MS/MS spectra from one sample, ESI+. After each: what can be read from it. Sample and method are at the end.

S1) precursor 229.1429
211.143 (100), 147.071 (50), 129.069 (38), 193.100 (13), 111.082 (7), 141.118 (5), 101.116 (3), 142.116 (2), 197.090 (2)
Tentative composition C12H21O4+. A better scan would help confirm this. Some main peaks are unassigned, so the spectrum may be mixed. Retention 476 s.

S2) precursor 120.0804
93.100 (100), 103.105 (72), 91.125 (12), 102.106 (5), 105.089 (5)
Tentative composition C8H10N+. A better scan would help confirm this. Some main peaks are unassigned, so the spectrum may be mixed. Retention 477 s.

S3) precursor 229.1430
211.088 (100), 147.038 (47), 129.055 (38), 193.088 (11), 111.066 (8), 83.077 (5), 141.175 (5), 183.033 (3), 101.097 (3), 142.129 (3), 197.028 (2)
Tentative composition C12H21O4+. A better scan would help confirm this. Some main peaks are unassigned, so the spectrum may be mixed. Retention 477 s.

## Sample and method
Organism or sample type: Homo sapiens
MS platform: LTQ Orbitrap Velos (Thermo Scientific)
Material: maternal plasma
Title: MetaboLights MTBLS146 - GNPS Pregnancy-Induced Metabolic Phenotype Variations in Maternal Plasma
Keywords: Homo sapiens
Repository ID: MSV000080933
